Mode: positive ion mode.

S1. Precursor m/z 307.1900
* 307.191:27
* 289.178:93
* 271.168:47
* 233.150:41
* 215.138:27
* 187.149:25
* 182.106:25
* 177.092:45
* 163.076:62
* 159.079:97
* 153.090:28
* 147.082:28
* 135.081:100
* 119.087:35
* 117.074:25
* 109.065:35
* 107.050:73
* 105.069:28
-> Composition C18H27O4+; not identified further. This scan alone may not settle the call. Retention time: 5.0 min.

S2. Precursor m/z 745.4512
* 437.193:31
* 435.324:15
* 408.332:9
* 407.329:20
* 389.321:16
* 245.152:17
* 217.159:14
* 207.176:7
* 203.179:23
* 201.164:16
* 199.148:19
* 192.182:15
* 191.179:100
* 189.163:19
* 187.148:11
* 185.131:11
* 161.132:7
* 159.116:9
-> Ion C42H65O11+, likely [M+H]+ of C42H64O11; structure open. Retention time: 5.4 min.
Fragment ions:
- m/z 435.324 C30H43O2+
- m/z 407.329 C29H43O+
- m/z 389.321 C29H41+
- m/z 245.152 C16H21O2+
- m/z 217.159 C15H21O+
- m/z 203.179 C15H23+
- m/z 201.164 C15H21+
- m/z 199.148 C15H19+
- m/z 191.179 C14H23+
- m/z 189.163 C14H21+
- m/z 187.148 C14H19+
- m/z 161.132 C12H17+
- m/z 159.116 C12H15+

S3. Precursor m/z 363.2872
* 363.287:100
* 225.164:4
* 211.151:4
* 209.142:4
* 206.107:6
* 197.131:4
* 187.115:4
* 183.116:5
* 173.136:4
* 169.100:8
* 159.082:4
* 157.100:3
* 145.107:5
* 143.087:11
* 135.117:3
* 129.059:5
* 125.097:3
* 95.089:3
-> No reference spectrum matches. No formula scored well. By mass alone: 157.100 C12H13+, 135.117 C10H15+, 125.097 C8H13O+. Retention time: 6.7 min.

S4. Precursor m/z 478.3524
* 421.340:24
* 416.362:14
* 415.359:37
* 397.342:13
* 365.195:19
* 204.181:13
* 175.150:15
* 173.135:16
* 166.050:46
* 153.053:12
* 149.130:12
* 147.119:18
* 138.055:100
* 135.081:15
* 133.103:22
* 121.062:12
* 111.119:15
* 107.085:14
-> Composition C28H48NO5+; not identified further. Retention time: 8.3 min.

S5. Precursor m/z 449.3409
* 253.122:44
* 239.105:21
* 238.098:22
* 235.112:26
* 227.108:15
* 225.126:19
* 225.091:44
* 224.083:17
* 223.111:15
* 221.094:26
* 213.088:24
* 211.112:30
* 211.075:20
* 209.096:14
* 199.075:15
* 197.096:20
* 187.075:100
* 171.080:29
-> Best ion formula, uncertain: C31H45O2+. Class: Prenol lipids. Retention time: 9.0 min.
Possible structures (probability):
- CC(=CCC1=C(C)C(=O)c2ccccc2C1=O)CCC=C(C)CCCC(C)CCCC(C)C as [M+H]+: 0.30
- CC1=C(C=CC(C)(O)CCCC(C)CCCC(C)CCCC(C)C)C(=O)c2ccccc2C1=O as [M+H-H2O]+: 0.04
- other: 0.66
Fragment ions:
- m/z 253.122 C17H17O2+
- m/z 238.098 C16H14O2+•
- m/z 235.112 C17H15O+
- m/z 227.108 C15H15O2+
- m/z 225.126 C16H17O+
- m/z 225.091 C15H13O2+
- m/z 224.083 C15H12O2+•
- m/z 223.111 C16H15O+
- m/z 211.112 C15H15O+
- m/z 211.075 C14H11O2+
- m/z 209.096 C15H13O+
- m/z 199.075 C13H11O2+
- m/z 197.096 C14H13O+
- m/z 187.075 C12H11O2+
- m/z 171.080 C12H11O+

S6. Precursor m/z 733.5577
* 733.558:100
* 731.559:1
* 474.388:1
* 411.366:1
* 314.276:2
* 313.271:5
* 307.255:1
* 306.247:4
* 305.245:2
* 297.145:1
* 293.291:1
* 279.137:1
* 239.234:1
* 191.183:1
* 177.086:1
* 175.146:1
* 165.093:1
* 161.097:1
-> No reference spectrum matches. No formula scored well. Retention time: 9.5 min.

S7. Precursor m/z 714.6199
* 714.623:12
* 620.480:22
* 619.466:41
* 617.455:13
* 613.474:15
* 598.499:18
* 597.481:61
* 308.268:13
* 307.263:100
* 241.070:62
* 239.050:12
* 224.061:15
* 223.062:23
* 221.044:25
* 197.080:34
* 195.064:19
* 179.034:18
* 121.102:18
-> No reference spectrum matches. No formula scored well. By mass alone: 121.102 C9H13+. Retention time: 9.9 min.

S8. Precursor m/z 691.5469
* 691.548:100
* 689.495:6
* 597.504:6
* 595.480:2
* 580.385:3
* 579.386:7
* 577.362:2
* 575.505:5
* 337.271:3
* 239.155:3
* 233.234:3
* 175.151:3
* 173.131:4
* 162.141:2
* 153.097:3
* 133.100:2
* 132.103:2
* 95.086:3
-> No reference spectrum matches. No formula scored well. By mass alone: 133.100 C10H13+, 95.086 C7H11+. Retention time: 9.9 min.

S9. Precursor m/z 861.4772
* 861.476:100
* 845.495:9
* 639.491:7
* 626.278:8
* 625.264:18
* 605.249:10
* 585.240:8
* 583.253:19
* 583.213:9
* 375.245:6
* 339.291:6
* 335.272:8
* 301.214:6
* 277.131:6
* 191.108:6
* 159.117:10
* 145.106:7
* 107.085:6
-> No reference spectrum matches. No formula scored well. By mass alone: 159.117 C12H15+, 107.085 C8H11+. Retention time: 10.4 min.

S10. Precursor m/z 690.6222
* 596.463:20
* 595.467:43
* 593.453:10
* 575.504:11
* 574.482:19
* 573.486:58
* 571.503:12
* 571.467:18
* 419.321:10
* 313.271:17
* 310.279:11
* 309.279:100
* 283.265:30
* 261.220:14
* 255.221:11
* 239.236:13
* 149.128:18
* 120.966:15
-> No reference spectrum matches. No formula scored well. By mass alone: 149.128 C6H17N2O2+. Retention time: 10.4 min.

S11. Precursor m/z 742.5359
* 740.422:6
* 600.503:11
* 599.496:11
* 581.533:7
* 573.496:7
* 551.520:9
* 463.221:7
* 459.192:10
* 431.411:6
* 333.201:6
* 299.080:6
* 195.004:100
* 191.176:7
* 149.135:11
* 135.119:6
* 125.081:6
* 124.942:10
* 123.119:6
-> Best ion formula, uncertain: C39H78NNaO8P+. Class: Glycerophospholipids. Retention time: 10.9 min.
Fragment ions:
- m/z 195.004 C3H9NaO6P+

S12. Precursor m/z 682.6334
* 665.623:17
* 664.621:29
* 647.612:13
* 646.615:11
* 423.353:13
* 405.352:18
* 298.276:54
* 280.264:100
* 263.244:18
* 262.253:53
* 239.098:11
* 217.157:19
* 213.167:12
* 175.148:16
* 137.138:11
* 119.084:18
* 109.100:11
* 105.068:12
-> Probably Cer 42:1;O4, C42H83NO5, as [M+H]+. Retention time: 11.8 min.

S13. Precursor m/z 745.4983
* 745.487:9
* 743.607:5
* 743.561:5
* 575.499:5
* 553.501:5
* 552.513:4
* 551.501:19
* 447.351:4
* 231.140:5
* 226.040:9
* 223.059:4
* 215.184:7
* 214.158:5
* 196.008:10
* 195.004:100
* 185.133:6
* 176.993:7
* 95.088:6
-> Best ion formula, uncertain: C38H75NaO10P+. Retention time: 12.0 min.
Fragment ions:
- m/z 575.499 C35H68NaO4+
- m/z 223.059 C11H11O5+
- m/z 185.133 C14H17+
- m/z 176.993 C3H7NaO5P+

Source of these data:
Organism: Atta texana
Mass spectrometer: maXis
Material: fungus garden
Extract: dichloromethane-methanol (2:1)
Method: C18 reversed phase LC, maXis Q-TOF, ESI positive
Setting: fungus garden layer A
Data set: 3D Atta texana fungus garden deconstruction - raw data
Keywords: Atta texana, Fungus-growing Atta texana
